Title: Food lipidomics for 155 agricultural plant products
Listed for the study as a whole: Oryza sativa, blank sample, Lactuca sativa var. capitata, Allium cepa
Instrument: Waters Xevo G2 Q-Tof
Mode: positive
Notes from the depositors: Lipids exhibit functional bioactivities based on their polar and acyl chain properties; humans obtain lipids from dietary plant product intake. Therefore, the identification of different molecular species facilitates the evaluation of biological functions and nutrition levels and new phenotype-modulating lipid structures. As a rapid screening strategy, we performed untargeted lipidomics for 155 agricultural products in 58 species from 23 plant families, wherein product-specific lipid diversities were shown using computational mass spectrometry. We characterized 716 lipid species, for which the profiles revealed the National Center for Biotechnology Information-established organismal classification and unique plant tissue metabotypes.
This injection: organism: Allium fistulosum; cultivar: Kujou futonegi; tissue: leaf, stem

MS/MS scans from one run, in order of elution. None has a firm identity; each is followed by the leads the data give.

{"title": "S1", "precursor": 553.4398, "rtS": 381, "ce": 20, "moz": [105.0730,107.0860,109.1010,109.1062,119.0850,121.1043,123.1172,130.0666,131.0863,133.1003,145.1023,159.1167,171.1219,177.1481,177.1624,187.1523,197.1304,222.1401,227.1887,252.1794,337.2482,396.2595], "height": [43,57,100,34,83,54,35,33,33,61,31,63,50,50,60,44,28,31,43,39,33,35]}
Ion formula probably C40H57O+. This scan alone may not settle the call. Much of the strong signal is not assigned to this ion.

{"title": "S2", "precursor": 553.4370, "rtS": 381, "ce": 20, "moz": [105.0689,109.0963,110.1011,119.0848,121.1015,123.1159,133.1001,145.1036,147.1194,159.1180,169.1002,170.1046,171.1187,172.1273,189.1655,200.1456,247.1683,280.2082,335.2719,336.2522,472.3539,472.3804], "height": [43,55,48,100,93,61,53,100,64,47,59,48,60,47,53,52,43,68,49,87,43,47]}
Ion formula probably C40H57O+. This scan alone may not settle the call. Much of the strong signal is not assigned to this ion.

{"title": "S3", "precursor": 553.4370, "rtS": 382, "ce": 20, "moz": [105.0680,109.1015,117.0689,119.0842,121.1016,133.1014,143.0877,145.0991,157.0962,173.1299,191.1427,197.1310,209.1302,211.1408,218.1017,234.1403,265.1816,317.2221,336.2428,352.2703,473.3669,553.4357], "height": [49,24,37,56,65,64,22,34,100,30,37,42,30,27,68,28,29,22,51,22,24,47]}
Ion formula probably C40H57O+. Much of the strong signal is not assigned to this ion.

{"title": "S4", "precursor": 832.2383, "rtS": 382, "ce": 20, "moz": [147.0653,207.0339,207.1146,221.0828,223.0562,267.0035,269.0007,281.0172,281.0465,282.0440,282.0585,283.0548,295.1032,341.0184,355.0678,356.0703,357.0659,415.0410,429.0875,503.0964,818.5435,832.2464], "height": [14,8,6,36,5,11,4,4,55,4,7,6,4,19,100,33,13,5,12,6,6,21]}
Reads as siloxane background ion.

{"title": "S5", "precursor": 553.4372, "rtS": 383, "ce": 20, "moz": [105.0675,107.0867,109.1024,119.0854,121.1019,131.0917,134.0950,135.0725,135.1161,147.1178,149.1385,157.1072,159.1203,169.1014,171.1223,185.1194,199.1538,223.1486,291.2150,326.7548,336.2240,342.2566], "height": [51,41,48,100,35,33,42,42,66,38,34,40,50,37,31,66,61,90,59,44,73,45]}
[M+H]+ of C40H56O; a weak lead is beta-Cryptoxanthin, CC(C=CC=C(C)C=CC1=C(C)CCCC1(C)C)=CC=CC=C(C)C=CC=C(C)C=CC1=C(C)CC(O)CC1(C)C or something close to it. Much of the strong signal is not assigned to this ion.

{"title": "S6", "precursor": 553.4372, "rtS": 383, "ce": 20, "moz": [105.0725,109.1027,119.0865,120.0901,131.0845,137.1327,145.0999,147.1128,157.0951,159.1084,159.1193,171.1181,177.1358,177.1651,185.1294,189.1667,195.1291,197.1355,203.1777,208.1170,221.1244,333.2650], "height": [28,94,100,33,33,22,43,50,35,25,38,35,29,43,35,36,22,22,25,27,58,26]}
Composition C40H57O+; not identified further. This scan alone may not settle the call. Much of the strong signal is not assigned to this ion.

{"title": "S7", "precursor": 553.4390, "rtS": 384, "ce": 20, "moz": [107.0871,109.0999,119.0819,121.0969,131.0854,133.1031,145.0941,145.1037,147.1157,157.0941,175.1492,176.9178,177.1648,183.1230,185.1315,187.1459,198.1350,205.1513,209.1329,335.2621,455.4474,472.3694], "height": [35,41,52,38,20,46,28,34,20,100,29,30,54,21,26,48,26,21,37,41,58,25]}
Ion formula probably C40H57O+. This scan alone may not settle the call. Much of the strong signal is not assigned to this ion.

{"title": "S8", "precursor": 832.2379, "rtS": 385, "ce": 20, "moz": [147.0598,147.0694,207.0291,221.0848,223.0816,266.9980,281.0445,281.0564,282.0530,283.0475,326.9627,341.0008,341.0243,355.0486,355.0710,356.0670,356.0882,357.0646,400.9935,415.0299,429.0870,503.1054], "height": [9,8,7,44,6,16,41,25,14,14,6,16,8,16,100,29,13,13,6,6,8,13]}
Reads as siloxane background ion.

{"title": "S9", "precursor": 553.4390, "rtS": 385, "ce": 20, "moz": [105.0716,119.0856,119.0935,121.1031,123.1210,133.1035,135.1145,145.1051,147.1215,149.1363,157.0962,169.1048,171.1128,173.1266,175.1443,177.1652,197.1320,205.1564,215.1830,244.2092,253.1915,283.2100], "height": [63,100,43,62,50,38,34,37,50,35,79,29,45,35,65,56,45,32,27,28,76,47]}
Composition C40H57O+; not identified further. This scan alone may not settle the call. Much of the strong signal is not assigned to this ion.

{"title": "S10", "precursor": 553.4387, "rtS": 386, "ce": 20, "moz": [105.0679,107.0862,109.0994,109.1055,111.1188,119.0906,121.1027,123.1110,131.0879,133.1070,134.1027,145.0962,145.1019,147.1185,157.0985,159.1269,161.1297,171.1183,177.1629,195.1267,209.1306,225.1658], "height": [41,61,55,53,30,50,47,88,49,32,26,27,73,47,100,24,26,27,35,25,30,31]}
Ion formula probably C40H57O+. Much of the strong signal is not assigned to this ion.

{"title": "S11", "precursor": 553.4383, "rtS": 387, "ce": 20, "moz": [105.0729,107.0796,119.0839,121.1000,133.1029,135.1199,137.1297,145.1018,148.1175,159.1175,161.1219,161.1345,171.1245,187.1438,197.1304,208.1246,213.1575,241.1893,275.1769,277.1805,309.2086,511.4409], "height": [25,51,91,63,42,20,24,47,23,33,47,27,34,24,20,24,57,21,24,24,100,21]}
Composition C40H57O+; not identified further. This scan alone may not settle the call. Much of the strong signal is not assigned to this ion.

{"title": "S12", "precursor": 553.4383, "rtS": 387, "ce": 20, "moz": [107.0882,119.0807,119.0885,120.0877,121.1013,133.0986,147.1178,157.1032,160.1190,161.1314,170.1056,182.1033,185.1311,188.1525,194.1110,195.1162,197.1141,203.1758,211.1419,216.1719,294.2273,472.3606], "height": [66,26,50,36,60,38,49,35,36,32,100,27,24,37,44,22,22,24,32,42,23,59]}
Ion formula probably C40H57O+. This scan alone may not settle the call. Much of the strong signal is not assigned to this ion.

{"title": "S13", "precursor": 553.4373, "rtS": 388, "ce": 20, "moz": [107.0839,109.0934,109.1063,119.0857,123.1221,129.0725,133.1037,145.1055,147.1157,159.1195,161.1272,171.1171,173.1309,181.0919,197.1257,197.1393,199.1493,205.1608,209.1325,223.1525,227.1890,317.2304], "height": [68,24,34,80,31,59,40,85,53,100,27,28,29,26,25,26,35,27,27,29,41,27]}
Composition C40H57O+; not identified further. This scan alone may not settle the call. Much of the strong signal is not assigned to this ion.

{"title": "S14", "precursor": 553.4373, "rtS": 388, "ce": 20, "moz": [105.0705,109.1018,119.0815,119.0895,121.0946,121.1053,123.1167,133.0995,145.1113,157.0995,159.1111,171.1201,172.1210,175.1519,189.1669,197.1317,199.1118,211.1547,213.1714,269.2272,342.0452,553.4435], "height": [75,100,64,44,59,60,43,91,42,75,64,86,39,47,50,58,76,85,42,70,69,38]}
Composition C40H57O+; not identified further. This scan alone may not settle the call. Much of the strong signal is not assigned to this ion.

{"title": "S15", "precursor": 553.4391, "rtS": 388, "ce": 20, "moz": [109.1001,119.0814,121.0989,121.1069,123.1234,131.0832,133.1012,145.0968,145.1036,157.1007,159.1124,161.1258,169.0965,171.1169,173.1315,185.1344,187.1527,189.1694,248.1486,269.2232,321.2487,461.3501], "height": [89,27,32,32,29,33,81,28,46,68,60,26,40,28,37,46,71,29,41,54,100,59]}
Ion formula probably C40H57O+. This scan alone may not settle the call. Much of the strong signal is not assigned to this ion.

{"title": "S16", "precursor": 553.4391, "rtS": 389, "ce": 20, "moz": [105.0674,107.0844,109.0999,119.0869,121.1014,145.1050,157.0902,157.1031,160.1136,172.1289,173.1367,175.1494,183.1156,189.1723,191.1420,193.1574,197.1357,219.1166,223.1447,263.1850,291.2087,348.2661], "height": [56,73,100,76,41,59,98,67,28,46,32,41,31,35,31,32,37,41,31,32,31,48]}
Ion formula probably C40H57O+. Much of the strong signal is not assigned to this ion.

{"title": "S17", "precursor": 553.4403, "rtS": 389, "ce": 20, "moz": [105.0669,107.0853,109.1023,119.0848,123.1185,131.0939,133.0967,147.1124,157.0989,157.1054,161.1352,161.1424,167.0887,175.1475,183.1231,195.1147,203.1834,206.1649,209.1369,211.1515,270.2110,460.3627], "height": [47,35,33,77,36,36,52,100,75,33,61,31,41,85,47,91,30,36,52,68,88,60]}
Ion formula probably C40H57O+. This scan alone may not settle the call. Much of the strong signal is not assigned to this ion.

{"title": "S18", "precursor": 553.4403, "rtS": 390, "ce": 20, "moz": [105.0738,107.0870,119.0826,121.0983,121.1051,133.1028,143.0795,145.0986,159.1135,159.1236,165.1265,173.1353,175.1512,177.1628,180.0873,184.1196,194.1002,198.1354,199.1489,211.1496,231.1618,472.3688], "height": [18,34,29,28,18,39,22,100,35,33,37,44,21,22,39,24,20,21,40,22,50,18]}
Ion formula probably C40H57O+. This scan alone may not settle the call. Much of the strong signal is not assigned to this ion.

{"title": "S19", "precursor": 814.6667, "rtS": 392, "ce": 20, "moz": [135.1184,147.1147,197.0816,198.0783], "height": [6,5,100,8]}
Ion formula probably C54H88NO4+.
Peak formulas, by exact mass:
- 197.0816 C10H13O4+
Candidates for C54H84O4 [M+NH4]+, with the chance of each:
- 0.19 ubiquinol-9, COc1c(O)c(C)c(CC=C(C)CCC=C(C)CCC=C(C)CCC=C(C)CCC=C(C)CCC=C(C)CCC=C(C)CCC=C(C)CCC=C(C)C)c(O)c1OC
- 0.81 none of these

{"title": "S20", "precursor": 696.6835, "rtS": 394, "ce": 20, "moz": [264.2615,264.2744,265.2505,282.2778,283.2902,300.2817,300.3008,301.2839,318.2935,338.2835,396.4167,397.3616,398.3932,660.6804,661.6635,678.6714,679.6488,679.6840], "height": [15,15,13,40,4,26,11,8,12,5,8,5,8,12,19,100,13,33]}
Tentatively the lipid Cer 44:0;O3 (C44H89NO4, [M+H]+).
Peak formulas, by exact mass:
- 282.2778 C18H36NO+
- 300.2817 C22H36+•
- 318.2935 C22H38O+•
- 678.6714 C44H88NO3+ (H2O lost)

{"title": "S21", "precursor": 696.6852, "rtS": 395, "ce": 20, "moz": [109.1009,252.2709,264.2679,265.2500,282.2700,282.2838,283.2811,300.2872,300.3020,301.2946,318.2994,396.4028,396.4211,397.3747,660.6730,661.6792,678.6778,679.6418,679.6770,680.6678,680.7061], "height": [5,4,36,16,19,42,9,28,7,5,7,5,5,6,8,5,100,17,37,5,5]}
Ion formula probably C44H90NO4+. This scan alone may not settle the call.

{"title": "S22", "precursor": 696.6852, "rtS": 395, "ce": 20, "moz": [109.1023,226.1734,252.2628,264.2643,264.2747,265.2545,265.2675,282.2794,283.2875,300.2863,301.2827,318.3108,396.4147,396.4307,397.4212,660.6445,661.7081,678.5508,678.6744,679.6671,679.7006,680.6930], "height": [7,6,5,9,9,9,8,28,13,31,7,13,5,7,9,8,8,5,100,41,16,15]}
Likely formula C44H89NO4 ([M+H]+, ion C44H90NO4+).
Peak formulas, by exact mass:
- 109.1023 C8H13+
- 265.2545 C18H33O+
- 282.2794 C18H36NO+
- 678.6744 C44H88NO3+ (H2O lost)
